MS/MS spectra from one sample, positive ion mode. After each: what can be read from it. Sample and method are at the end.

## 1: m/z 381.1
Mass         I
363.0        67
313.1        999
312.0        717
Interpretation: Likely inorganic or metal-containing ion. This scan alone may not settle the call. Confidence 0.78. Retention 6.8 min. CE 35.

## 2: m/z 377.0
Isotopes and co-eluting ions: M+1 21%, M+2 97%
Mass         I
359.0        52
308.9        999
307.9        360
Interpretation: Likely inorganic or metal-containing ion. Confidence 0.65. Retention 7.6 min. CE 35.

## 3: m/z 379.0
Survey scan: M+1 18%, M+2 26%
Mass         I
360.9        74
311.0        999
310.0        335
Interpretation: Likely inorganic or metal-containing ion. Confidence 0.65. Retention 7.6 min. CE 35.

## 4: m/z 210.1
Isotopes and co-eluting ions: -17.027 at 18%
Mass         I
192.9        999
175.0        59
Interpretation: Likely inorganic or metal-containing ion. This scan alone may not settle the call. Confidence 0.78. Retention 8.7 min. CE 35.

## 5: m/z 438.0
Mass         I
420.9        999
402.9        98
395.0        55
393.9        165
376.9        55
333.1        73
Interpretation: Likely inorganic or metal-containing ion. Confidence 0.65. Retention 9.1 min. CE 35.

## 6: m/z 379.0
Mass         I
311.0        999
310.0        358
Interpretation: Likely inorganic or metal-containing ion. This scan alone may not settle the call. Confidence 0.78. Retention 11.3 min. CE 35.

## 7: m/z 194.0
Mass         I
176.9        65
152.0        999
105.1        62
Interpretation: Likely inorganic or metal-containing ion. Confidence 0.65. Retention 16.3 min. CE 35.

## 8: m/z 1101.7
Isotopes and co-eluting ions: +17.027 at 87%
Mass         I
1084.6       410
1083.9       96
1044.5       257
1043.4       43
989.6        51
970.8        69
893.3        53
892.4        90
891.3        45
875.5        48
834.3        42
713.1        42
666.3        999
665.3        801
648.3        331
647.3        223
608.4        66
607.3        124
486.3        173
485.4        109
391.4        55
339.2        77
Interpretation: Fragment formulas: 875.5 C45H63N8O10+, 391.4 C19H47N6O2+. [M+H]+ of C60H92N8O11; a weak lead is Aureobasidin A, CCC(C)C1NC(=O)C2CCCN2C(=O)C(Cc2ccccc2)N(C)C(=O)C(Cc2ccccc2)NC(=O)C(C(C)C)N(C)C(=O)C(C(C)CC)OC(=O)C(C(C)(C)O)N(C)C(=O)C(CC(C)C)NC(=O)C(C(C)C)N(C)C1=O or something close to it. Confidence 0.56. Retention 16.7 min. CE 35.
Ranked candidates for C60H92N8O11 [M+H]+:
56% Aureobasidin A, CCC(C)C1NC(=O)C2CCCN2C(=O)C(Cc2ccccc2)N(C)C(=O)C(Cc2ccccc2)NC(=O)C(C(C)C)N(C)C(=O)C(C(C)CC)OC(=O)C(C(C)(C)O)N(C)C(=O)C(CC(C)C)NC(=O)C(C(C)C)N(C)C1=O
44% other

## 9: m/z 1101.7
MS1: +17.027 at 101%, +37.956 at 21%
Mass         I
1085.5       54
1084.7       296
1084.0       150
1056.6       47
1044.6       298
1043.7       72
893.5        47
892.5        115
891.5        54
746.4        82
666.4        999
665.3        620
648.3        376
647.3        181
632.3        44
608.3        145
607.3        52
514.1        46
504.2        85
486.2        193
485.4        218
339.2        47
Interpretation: [M+H]+ of C60H92N8O11; a weak lead is Aureobasidin A, CCC(C)C1NC(=O)C2CCCN2C(=O)C(Cc2ccccc2)N(C)C(=O)C(Cc2ccccc2)NC(=O)C(C(C)C)N(C)C(=O)C(C(C)CC)OC(=O)C(C(C)(C)O)N(C)C(=O)C(CC(C)C)NC(=O)C(C(C)C)N(C)C1=O or something close to it. Likely class: Peptidomimetics. Confidence 0.56. Retention 18.5 min. CE 35.
Ranked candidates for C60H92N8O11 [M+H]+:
56% Aureobasidin A, CCC(C)C1NC(=O)C2CCCN2C(=O)C(Cc2ccccc2)N(C)C(=O)C(Cc2ccccc2)NC(=O)C(C(C)C)N(C)C(=O)C(C(C)CC)OC(=O)C(C(C)(C)O)N(C)C(=O)C(CC(C)C)NC(=O)C(C(C)C)N(C)C1=O
9% CCC(C)C1OC(=O)C(C(C)(C)O)N(C)C(=O)C(CC(C)C)NC(=O)C(C(C)C)N(C)C(=O)C(CC(C)C)NC(=O)C2CCCN2C(=O)C(Cc2ccccc2)N(C)C(=O)C(Cc2ccccc2)NC(=O)C(C(C)C)N(C)C1=O
6% CCC(C)C1N=C(O)C2CCCN2C(=O)C(C(O)c2ccccc2)N(C)C(=O)C(Cc2ccccc2)N=C(O)C(C(C)C)N(C)C(=O)C(C(C)CC)OC(=O)C(C(C)C)N(C)C(=O)C(CC(C)C)N=C(O)C(C(C)C)N(C)C1=O
5% CCC(C)C1NC(=O)C2CCCN2C(=O)C(Cc2ccccc2)N(C)C(=O)C(Cc2ccccc2)NC(=O)C(C(C)C)N(C)C(=O)C(C(C)CC)OC(=O)C(C(O)CC)N(C)C(=O)C(CC(C)C)NC(=O)C(C(C)C)N(C)C1=O
4% CCC(C)C1NC(=O)C2CCCN2C(=O)C(Cc2ccccc2)N(C)C(=O)C(Cc2ccccc2)NC(=O)C(C(C)C)N(C)C(=O)C(C(C)CC)OC(=O)C(C(C)CO)N(C)C(=O)C(CC(C)C)NC(=O)C(C(C)C)N(C)C1=O
20% other

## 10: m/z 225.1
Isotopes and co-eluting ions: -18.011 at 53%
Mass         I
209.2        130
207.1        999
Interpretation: Tentative composition C13H21O3+. Confidence 0.59. Retention 19.5 min. CE 35.

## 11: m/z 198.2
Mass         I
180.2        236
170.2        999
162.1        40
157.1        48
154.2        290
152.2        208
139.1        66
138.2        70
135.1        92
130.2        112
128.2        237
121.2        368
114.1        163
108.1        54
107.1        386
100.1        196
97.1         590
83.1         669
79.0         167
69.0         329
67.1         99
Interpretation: Tentative composition C12H24NO+. Retention 26.9 min. CE 35.

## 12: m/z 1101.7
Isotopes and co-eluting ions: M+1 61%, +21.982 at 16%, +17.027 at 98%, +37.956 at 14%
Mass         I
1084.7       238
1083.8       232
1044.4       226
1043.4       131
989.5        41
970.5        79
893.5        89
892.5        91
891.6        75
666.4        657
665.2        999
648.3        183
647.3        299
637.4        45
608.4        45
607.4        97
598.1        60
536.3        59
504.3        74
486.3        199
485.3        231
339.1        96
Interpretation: [M+H]+ of C60H92N8O11; a weak lead is Aureobasidin A, CCC(C)C1NC(=O)C2CCCN2C(=O)C(Cc2ccccc2)N(C)C(=O)C(Cc2ccccc2)NC(=O)C(C(C)C)N(C)C(=O)C(C(C)CC)OC(=O)C(C(C)(C)O)N(C)C(=O)C(CC(C)C)NC(=O)C(C(C)C)N(C)C1=O or something close to it. Confidence 0.52. Retention 27.3 min. CE 35.
Ranked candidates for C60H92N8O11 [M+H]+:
32% Aureobasidin A, CCC(C)C1NC(=O)C2CCCN2C(=O)C(Cc2ccccc2)N(C)C(=O)C(Cc2ccccc2)NC(=O)C(C(C)C)N(C)C(=O)C(C(C)CC)OC(=O)C(C(C)(C)O)N(C)C(=O)C(CC(C)C)NC(=O)C(C(C)C)N(C)C1=O
68% other

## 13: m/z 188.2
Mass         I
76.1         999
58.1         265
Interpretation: Tentative composition C11H26NO+. Retention 28.2 min. CE 35.

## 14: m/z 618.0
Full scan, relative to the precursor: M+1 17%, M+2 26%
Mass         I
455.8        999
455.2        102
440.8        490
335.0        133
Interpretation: Likely inorganic or metal-containing ion. Confidence 0.65. Retention 30.0 min. CE 35.

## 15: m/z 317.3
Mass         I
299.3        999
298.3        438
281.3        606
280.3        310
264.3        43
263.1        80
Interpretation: Tentative composition C18H38NO3+. The selected precursor is its M+1 isotope peak. Retention 34.5 min. CE 35.

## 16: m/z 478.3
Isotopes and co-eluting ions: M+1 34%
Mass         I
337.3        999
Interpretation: Tentative composition C23H45NO7P+. Confidence 0.65. Retention 39.1 min. CE 35.

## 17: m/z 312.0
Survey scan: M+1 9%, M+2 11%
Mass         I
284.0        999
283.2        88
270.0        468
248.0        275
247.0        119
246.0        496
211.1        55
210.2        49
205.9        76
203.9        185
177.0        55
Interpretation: Likely inorganic or metal-containing ion. This scan alone may not settle the call. Confidence 0.78. Retention 56.0 min. CE 35.

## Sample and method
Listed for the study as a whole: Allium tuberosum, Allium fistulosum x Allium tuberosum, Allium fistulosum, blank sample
MS platform: LTQ-FT (Thermo Fisher Scientific)
This injection: organism: Allium tuberosum; cultivar: Kinumidori; tissue: leaf
Data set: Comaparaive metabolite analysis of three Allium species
